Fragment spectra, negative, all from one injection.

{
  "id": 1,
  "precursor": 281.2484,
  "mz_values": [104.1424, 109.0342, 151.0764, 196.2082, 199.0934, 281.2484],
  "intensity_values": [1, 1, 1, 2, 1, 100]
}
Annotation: Tentative composition C18H33O2-. This scan alone may not settle the call. RT = 17.3 min Energy setting: 30.

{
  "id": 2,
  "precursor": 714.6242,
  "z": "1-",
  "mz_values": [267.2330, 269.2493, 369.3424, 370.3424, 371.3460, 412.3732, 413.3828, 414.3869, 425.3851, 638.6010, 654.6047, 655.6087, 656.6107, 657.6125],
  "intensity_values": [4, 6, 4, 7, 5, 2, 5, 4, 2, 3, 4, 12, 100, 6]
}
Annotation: Tentative composition C42H84NO7-. Much of the strong signal is not assigned to this ion. RT = 17.3 min Energy setting: 30.

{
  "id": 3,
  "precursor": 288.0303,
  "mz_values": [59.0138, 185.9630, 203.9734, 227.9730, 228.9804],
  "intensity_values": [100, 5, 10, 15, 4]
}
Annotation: Formula candidates: C7H15NO7PS-, score 0.08. The spectrum may be mixed. RT = 17.3 min Energy setting: 30.

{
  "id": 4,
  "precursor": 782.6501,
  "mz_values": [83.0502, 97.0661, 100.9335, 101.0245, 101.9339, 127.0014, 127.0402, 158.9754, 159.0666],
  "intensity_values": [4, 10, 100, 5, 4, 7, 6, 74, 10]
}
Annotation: Not annotated. The spectrum may be mixed. RT = 17.3 min Energy setting: 30.

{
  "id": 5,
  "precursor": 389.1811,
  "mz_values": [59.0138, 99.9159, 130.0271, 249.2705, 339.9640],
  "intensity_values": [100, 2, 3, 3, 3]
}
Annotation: Tentative composition C18H29O9-. (p = 0.86) The spectrum may be mixed. RT = 17.3 min Energy setting: 30.
Fragment ions: 59.0138: C2H3O2-

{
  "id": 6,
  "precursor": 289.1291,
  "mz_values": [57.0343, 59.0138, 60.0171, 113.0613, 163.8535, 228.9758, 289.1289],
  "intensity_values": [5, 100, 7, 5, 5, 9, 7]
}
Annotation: Tentative composition C13H21O7-. This scan alone may not settle the call. (p = 0.89) The spectrum may be mixed. RT = 17.3 min Energy setting: 30.
Fragment ions: 57.0343: C3H5O-; 59.0138: C2H3O2-; 113.0613: C6H9O2-; 289.1289: C13H21O7- precursor

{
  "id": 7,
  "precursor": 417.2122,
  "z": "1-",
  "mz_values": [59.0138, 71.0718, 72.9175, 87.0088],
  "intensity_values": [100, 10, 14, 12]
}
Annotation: Tentative composition C20H33O9-. (p = 0.84) The spectrum may be mixed. RT = 17.3 min Energy setting: 30.
Fragment ions: 59.0138: C2H3O2-; 87.0088: C3H3O3-

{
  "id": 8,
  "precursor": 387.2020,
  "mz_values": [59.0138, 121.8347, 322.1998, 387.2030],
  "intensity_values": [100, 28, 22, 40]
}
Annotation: Tentative composition C19H31O8-. (p = 0.54) The spectrum may be mixed. RT = 17.3 min Energy setting: 30.
Fragment ions: 59.0138: C2H3O2-; 387.2030: C19H31O8- precursor

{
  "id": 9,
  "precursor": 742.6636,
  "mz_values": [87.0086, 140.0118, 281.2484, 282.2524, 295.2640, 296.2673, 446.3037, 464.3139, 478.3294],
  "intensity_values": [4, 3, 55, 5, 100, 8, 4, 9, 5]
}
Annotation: Formula candidates: C48H89NO2P-, score 0.09. The spectrum may be mixed. RT = 17.3 min Energy setting: 30.

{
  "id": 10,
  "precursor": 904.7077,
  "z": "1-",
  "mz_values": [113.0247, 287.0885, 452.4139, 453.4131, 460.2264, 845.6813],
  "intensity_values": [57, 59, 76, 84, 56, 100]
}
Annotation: Tentative composition C50H98NO12-. RT = 17.3 min Energy setting: 30.

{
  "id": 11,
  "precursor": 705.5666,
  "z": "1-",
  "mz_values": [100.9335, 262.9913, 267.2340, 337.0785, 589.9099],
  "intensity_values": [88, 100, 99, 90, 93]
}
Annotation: Tentative composition C43H77O7-. Much of the strong signal is not assigned to this ion. RT = 17.3 min Energy setting: 30.

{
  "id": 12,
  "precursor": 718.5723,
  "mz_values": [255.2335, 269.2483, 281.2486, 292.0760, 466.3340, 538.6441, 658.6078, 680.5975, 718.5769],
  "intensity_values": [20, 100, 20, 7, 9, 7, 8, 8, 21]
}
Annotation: Tentative composition C40H81NO7P-. Likely class: Glycerophospholipids. (p = 0.65) The spectrum may be mixed. RT = 17.3 min Energy setting: 30.
Fragment ions: 255.2335: C16H31O2-; 269.2483: C17H33O2-; 281.2486: C18H33O2-; 718.5769: C40H81NO7P- precursor

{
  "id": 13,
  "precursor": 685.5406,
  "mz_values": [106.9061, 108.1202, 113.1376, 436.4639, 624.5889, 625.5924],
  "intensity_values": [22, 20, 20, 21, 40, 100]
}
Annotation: Likely inorganic or metal-containing ion. (p = 0.65) The spectrum may be mixed. RT = 17.3 min Energy setting: 30.

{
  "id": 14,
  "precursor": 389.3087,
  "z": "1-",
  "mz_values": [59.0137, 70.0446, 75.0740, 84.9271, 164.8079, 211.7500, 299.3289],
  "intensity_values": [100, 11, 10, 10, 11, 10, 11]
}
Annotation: Formula candidates: C22H45O3S-, score 0.28. RT = 17.3 min Energy setting: 30.

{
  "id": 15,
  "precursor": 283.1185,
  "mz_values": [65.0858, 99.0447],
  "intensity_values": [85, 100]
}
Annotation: Tentative composition C14H19O6-. This scan alone may not settle the call. (p = 0.89) The spectrum may be mixed. RT = 17.4 min Energy setting: 30.
Fragment ions: 99.0447: C5H7O2-

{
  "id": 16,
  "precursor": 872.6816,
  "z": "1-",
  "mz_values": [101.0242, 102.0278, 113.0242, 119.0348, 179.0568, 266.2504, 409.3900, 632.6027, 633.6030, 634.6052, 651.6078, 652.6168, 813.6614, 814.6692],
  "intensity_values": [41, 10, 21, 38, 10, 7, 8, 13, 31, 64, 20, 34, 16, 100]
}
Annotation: Composition C49H94NO11-; not identified further. RT = 17.4 min Energy setting: 30.

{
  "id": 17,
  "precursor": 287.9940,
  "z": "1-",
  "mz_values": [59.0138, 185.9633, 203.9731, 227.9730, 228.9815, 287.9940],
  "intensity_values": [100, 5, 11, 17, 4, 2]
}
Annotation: Precursor loses C2H4O2 to 227.9730. Formula candidates: C6H11NO8PS-, score 0.38. RT = 17.4 min Energy setting: 30.

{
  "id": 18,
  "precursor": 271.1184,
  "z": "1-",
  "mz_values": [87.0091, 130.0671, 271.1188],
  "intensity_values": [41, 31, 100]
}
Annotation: Composition C13H19O6-; not identified further. This scan alone may not settle the call. (p = 0.96). RT = 17.4 min Energy setting: 30.
Fragment ions: 87.0091: C3H3O3-; 271.1188: C13H19O6- precursor

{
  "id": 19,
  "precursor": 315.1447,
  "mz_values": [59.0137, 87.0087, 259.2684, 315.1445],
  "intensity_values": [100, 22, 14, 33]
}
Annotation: Composition C15H23O7-; not identified further. This scan alone may not settle the call. (p = 0.91). RT = 17.4 min Energy setting: 30.
Fragment ions: 59.0137: C2H3O2-; 87.0087: C3H3O3-; 315.1445: C15H23O7- precursor

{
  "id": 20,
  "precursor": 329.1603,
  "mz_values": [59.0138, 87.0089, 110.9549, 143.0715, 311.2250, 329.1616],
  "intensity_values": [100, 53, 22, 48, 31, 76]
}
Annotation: Composition C16H25O7-; not identified further. This scan alone may not settle the call. (p = 0.93). RT = 17.4 min Energy setting: 30.
Fragment ions: 59.0138: C2H3O2-; 87.0089: C3H3O3-; 143.0715: C7H11O3-; 329.1616: C16H25O7- precursor

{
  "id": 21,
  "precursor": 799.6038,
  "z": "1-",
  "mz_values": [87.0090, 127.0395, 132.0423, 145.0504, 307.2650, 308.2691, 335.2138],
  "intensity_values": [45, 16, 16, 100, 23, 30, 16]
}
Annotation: Tentative composition C45H85NO8P-. What was isolated is the M+1 isotope of that ion. (p = 0.73). RT = 17.4 min Energy setting: 30.

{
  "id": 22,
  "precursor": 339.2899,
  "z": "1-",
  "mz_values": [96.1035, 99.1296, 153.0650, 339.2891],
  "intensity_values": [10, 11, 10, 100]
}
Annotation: Tentative composition C21H39O3-. RT = 17.4 min Energy setting: 30.

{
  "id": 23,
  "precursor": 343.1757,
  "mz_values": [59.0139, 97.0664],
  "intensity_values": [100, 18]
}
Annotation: Composition C17H27O7-; not identified further. This scan alone may not settle the call. (p = 0.97) The spectrum may be mixed. RT = 17.4 min Energy setting: 30.
Fragment ions: 59.0139: C2H3O2-; 97.0664: C6H9O-

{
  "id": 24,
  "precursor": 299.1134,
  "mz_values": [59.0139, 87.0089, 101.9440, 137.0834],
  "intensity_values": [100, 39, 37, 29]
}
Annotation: Tentative composition C14H19O7-. (p = 0.68) The spectrum may be mixed. RT = 17.4 min Energy setting: 30.
Fragment ions: 59.0139: C2H3O2-; 87.0089: C3H3O3-

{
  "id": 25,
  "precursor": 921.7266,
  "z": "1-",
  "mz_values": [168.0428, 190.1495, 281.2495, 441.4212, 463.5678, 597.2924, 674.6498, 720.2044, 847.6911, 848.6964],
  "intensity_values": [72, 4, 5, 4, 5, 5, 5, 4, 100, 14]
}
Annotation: A weak lead: SM 43:0;O4, C48H99N2O8P, [M+CH3COO]-. (p = 0.64). RT = 17.4 min Energy setting: 30.
Fragment ions: 168.0428: C4H11NO4P-; 281.2495: C18H33O2-; 441.4212: C30H53N2-; 847.6911: C47H96N2O8P-

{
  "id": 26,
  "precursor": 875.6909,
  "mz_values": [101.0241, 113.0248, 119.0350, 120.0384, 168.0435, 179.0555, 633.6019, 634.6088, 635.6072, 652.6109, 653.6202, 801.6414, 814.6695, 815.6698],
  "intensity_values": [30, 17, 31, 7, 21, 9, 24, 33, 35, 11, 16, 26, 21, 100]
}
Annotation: Precursor loses C2H4O2 to 815.6698. The spectrum may be mixed. RT = 17.4 min Energy setting: 30.

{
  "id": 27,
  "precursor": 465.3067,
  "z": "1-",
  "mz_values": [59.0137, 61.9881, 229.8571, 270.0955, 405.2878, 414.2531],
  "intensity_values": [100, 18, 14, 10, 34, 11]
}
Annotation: Formula candidates: C24H41N4O5-, score 0.11. RT = 17.4 min Energy setting: 30.

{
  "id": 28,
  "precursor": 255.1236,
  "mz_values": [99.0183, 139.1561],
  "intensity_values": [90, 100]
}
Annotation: Composition C13H19O5-; not identified further. This scan alone may not settle the call. The spectrum may be mixed. RT = 17.4 min Energy setting: 30.

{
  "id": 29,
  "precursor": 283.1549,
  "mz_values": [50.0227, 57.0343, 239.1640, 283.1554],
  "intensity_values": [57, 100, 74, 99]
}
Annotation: Likely formula C15H24O5 ([M-H]-, ion C15H23O5-). The spectrum may be mixed. RT = 17.4 min Energy setting: 30.

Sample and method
Organism or sample type: Caenorhabditis elegans
MS platform: Thermo Orbitrap ID-X Tribrid
Preparation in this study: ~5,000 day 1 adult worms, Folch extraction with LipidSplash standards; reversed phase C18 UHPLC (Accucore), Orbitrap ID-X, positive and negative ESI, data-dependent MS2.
Sample metadata: method: negative mode lipidomics, C18; medium: NGM plates with OP50, 51 mM NaCl; material: whole worms (day 1 adults); genotype: wild type; time: day 1 adult
Dataset: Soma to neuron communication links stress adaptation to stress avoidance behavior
